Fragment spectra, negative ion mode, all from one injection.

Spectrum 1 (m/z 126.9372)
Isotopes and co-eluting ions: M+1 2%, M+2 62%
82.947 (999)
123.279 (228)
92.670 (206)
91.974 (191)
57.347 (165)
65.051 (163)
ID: Likely inorganic or metal-containing ion. RT 17.7 min. Energy setting: 53.

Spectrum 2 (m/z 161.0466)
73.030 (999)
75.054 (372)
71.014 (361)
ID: Ion formula probably C7H5N4O-. Another ion of the same compound would help confirm this. The spectrum may be mixed. RT 17.7 min. Energy setting: 53.

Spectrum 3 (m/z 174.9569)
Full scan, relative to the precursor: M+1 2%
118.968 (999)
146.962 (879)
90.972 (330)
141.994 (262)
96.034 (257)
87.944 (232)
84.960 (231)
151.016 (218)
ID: Probably not a sample metabolite as such: calcium adduct ion, CaC3H3O6-. RT 17.8 min. Energy setting: 53.

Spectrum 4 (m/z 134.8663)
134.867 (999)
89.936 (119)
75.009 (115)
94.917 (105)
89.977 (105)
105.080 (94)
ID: Likely inorganic or metal-containing ion. RT 17.9 min. Energy setting: 53.

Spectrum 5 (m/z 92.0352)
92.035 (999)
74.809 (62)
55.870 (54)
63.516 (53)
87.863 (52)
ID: Ion formula probably C2H6NO3-. This scan alone may not settle the call. RT 18.0 min. Energy setting: 53.

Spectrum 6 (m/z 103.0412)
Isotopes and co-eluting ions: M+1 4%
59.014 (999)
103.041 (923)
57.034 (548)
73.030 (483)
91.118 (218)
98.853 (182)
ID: Unknown. RT 18.0 min. Energy setting: 53.

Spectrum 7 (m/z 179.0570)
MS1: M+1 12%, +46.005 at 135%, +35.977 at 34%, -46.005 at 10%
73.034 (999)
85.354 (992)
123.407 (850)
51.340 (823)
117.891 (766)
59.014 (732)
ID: Ion formula probably C7H7N4O2-. Some main peaks are unassigned, so the spectrum may be mixed. RT 18.1 min. Energy setting: 53.

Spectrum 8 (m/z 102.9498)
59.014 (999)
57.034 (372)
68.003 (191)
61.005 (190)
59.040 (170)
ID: No annotation. The spectrum may be mixed. RT 18.1 min. Energy setting: 53.

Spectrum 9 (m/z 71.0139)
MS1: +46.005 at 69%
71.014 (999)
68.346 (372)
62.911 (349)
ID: Ion formula probably C3H3O2-. May be an in-source fragment. RT 18.1 min. Energy setting: 53.

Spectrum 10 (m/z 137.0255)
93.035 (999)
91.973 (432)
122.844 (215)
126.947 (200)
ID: Likely inorganic or metal-containing ion. The spectrum may be mixed. RT 18.1 min. Energy setting: 53.

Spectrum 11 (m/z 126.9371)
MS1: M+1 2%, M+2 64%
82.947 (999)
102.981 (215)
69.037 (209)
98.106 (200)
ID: Likely inorganic or metal-containing ion. RT 18.1 min. Energy setting: 53.

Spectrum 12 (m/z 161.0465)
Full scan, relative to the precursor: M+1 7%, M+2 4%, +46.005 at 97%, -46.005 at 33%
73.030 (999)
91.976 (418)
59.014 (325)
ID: Ion formula probably C6H9O5-. RT 18.1 min. Energy setting: 53.
Fragment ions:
59.014: C2H3O2-
73.030: C3H5O2- (loss of C3H4O3)

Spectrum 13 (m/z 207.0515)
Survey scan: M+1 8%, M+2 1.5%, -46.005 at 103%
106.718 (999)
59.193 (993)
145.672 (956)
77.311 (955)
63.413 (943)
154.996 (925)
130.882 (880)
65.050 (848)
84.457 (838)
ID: Ion formula probably C7H11O7-. This scan alone may not settle the call. Some main peaks are unassigned, so the spectrum may be mixed. RT 18.1 min. Energy setting: 53.

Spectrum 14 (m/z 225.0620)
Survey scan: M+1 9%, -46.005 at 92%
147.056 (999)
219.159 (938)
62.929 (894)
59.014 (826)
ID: Ion formula probably C8H9N4O4-. Another ion of the same compound would help confirm this. Some main peaks are unassigned, so the spectrum may be mixed. RT 18.1 min. Energy setting: 53.

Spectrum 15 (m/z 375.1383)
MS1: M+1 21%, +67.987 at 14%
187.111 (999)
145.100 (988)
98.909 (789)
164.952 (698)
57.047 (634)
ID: Likely formula C12H24N2O7 ([M-H+HCOONa]-, ion C13H24N2NaO9-). Another ion of the same compound would help confirm this. RT 18.1 min. Energy setting: 53.
Fragment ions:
57.047: C2H5N2-
187.111: C11H16NaO-

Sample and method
Source: Rattus norvegicus
Acquired on: Thermo Q Exactive Orbitrap
Time: 3 weeks treatment
Material: serum
Health: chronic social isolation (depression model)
Treatment: vehicle (saline)
Sample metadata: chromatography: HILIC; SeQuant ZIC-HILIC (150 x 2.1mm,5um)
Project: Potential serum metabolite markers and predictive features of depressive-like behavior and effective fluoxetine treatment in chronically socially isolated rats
